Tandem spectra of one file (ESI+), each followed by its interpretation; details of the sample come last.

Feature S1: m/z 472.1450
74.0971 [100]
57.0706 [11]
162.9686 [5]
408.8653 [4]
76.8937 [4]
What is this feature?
Tentative composition C20H26NO12+. Retention time: 2.4 min.

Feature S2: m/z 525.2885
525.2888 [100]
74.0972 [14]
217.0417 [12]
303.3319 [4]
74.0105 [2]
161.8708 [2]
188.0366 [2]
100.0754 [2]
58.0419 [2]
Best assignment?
Ion formula C22H46NaO12+; adduct and structure open. This ion alone may not settle the call. Retention time: 3.6 min.

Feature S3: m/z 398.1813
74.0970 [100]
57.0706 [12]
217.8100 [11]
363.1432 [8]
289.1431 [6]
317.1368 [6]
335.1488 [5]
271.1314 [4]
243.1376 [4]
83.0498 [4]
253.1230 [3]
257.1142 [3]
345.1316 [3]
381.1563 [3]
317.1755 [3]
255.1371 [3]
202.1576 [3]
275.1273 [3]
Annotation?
Tentative composition C19H28NO8+. Retention time: 4.7 min.

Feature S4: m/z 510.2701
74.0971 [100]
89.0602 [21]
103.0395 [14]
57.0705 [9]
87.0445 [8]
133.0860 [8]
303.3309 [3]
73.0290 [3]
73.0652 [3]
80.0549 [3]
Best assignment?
By mass alone: 103.0395 C4H7O3+, 89.0602 C4H9O2+, 74.0971 C4H12N+. Tentative formulas, best first: C26H40NO9+ (score 0.85, explains 84%). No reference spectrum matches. Retention time: 5.0 min.

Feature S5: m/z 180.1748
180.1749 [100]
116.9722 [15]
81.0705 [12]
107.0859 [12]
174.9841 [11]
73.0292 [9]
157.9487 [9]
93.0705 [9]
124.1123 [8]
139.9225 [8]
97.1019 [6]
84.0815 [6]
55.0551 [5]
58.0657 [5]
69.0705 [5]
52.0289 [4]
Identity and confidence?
Losses from the precursor: C4H8 to 124.1123. Ion C12H22N+, likely [M+H]+ of C12H21N; structure open. Retention time: 8.5 min.
Chance of each structure for C12H21N [M+H]+: rimantadine, CC(N)C12CC3CC(CC(C3)C1)C2: 0.24; 2-methyl-1-(2-methylcyclohexen-1-yl)pyrrolidine, CC1=C(N2CCCC2C)CCCC1: 0.03; none of these: 0.73

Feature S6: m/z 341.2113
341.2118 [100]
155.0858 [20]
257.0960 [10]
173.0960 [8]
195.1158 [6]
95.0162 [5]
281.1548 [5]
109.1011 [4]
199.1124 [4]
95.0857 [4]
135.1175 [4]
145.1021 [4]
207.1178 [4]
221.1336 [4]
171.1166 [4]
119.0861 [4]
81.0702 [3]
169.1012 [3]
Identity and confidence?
Tentative composition C22H29O3+. Retention time: 9.5 min.

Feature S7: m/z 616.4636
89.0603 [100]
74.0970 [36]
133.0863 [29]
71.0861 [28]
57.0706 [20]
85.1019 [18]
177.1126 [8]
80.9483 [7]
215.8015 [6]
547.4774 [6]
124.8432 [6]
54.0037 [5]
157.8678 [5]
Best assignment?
Tentative composition C30H66NO11+. Class: Organooxygen compounds. Retention time: 9.9 min.

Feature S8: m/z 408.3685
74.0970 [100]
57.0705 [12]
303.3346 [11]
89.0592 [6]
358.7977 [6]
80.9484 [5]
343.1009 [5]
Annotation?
Tentative composition C22H50NO5+. The call may need more than this one scan. Retention time: 9.9 min.

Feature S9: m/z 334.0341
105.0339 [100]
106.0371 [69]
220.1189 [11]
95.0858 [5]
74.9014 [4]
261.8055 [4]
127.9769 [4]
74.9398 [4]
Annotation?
Tentative formulas, best first: C10H12N3O8S+ (score 0.79, explains 64%). If right, neutral C10H11N3O8S, [M+H]+. If C10H12N3O8S+: fragment formulas: 105.0339 C7H5O+, 95.0858 C7H11+. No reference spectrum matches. Retention time: 10.0 min.

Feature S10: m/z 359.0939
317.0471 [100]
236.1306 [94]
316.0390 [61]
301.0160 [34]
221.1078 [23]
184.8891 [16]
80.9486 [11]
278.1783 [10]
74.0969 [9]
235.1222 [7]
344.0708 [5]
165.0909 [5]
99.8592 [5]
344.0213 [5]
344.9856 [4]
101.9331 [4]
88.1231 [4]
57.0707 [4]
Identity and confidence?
Losses from the precursor: C3H6 to 317.0471. By mass alone: 74.0969 C4H12N+. No confident formula. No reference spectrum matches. Retention time: 10.6 min.

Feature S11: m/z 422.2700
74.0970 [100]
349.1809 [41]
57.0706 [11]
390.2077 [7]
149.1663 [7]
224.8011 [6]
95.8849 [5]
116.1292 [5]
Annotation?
By mass alone: 74.0970 C4H12N+. Tentative formulas, best first: C27H36NO3+ (score 0.26, explains 51%). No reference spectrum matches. Retention time: 11.3 min.

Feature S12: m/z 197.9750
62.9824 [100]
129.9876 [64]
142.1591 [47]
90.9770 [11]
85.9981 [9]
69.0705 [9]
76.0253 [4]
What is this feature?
No confident formula. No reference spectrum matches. Retention time: 12.7 min.

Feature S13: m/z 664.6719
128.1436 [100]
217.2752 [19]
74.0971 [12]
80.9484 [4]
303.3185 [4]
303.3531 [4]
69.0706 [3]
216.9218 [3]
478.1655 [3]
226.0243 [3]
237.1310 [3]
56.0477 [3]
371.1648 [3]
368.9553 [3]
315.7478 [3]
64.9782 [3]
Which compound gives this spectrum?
Tentative composition C42H86N3O2+. Retention time: 12.8 min.
Chance of each structure for C42H82N2O2 [M+NH4]+: CCCCCCCCC=CCCCCCCCC(=O)NC(CCCCNC(=O)CCCCCCCCCCCCCCC)C(C)C: 0.14; CCCCCCC=CCCCCCCCC(=O)NC(CCCCNC(=O)CCCCCCCCCCCCCCCCC)C(C)C: 0.05; CCCCCCCCC=CCCCCCCCC(=O)NCCCCC(NC(=O)CCCCCCCCCCCCCCC)C(C)C: 0.03; CCCCCCC=CCCCCCCCC(=O)NCCCCC(NC(=O)CCCCCCCCCCCCCCCCC)C(C)C: 0.03; none of these: 0.75

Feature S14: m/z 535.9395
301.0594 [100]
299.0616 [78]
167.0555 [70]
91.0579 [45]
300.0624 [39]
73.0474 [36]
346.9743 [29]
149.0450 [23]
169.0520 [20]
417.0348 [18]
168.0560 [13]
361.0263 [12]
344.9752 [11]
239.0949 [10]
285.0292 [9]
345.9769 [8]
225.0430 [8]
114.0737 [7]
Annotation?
By mass alone: 149.0450 C5H9O5+. No confident formula. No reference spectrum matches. Retention time: 13.0 min.

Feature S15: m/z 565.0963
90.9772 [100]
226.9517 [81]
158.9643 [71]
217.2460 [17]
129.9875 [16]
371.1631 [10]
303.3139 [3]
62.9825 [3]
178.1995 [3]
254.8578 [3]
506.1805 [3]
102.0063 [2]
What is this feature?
Likely inorganic or metal-containing ion. Retention time: 13.7 min.

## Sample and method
Source given for the study: environmental samples
Instrument: Q Exactive HF
Preparation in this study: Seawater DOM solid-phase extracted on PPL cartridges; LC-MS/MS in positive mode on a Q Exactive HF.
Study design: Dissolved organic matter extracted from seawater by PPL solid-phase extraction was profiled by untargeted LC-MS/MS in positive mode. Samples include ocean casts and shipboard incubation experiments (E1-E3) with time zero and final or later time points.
Setting: ocean cast 33
Extract: PPL solid-phase extraction
Method: LC-MS/MS positive mode, Q Exactive HF
Material: seawater dissolved organic matter
Dataset: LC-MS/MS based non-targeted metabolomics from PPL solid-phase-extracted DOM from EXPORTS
